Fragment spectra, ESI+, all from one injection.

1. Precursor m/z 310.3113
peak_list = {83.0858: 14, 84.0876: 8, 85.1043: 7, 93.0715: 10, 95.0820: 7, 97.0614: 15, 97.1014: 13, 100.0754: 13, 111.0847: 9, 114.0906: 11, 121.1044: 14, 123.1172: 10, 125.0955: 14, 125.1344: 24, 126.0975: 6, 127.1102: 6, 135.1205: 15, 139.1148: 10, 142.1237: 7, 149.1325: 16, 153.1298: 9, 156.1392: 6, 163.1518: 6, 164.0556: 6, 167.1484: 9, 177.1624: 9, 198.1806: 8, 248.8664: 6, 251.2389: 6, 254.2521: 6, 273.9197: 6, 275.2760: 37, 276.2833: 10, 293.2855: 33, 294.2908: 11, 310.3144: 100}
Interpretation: Losses from the precursor: NH3 to 293.2855. It comes off at 7.5 min.

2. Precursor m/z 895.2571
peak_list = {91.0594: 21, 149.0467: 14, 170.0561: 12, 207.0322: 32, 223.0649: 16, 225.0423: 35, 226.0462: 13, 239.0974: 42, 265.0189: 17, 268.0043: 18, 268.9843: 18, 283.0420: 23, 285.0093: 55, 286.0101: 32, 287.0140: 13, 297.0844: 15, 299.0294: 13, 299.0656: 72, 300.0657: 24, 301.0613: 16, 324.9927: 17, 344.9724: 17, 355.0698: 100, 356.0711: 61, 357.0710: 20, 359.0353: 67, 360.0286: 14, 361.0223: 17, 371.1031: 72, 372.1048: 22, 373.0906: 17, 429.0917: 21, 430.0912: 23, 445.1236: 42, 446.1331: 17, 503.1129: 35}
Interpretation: Reads as siloxane background ion. It comes off at 9.5 min.

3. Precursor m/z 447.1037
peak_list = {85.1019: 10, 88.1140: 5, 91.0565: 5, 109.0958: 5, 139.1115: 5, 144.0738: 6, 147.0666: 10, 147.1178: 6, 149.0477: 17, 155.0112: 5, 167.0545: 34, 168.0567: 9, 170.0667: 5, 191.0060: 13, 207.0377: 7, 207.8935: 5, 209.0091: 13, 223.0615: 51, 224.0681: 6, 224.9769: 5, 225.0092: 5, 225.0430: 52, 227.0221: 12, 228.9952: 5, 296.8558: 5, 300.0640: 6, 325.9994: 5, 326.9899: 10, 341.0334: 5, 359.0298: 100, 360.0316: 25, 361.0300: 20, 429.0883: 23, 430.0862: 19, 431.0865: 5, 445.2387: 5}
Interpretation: Reads as siloxane background ion. It comes off at 9.4 min.

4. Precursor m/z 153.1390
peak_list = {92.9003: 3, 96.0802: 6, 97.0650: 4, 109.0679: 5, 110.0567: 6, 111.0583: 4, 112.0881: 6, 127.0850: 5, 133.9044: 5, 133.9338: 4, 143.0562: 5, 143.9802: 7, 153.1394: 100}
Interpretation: Ion formula probably C9H17N2+. It comes off at 10.0 min.

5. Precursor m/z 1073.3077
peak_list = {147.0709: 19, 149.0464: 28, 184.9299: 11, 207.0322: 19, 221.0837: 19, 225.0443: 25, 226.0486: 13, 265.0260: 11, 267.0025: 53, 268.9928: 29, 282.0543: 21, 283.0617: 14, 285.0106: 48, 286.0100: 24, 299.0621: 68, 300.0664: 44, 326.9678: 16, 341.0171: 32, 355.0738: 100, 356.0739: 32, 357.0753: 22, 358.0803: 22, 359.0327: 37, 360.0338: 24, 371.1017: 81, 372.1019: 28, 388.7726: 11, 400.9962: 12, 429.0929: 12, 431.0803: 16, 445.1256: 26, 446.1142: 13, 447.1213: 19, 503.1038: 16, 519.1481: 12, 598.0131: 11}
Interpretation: Reads as siloxane background ion. It comes off at 9.9 min.

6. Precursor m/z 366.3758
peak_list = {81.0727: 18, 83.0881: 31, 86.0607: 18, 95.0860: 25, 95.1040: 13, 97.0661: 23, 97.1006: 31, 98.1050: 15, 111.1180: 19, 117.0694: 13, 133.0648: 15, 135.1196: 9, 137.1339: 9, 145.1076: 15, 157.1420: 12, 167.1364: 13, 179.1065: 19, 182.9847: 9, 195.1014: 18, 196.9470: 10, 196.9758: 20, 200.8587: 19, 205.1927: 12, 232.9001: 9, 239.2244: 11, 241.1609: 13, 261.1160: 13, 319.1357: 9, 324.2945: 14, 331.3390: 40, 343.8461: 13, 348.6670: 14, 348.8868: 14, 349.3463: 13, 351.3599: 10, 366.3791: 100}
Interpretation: Losses from the precursor: H2O + NH3 to 331.3390. It comes off at 8.8 min.

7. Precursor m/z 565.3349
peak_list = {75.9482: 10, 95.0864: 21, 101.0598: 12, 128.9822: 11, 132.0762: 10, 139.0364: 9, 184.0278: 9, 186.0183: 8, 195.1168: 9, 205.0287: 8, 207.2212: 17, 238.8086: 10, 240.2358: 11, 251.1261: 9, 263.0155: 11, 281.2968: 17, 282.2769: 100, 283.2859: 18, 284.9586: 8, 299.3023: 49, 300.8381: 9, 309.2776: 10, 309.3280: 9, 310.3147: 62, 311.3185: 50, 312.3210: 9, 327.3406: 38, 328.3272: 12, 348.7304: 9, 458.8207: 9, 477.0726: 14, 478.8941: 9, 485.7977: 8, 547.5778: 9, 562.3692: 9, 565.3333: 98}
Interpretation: Not annotated. It comes off at 8.2 min.

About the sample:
Acquired on: maXis
This injection: run type: pooled QC
Project: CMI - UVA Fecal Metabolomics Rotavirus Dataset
Tags: CMI, GNPS, Fecal, Metabolomics
MassIVE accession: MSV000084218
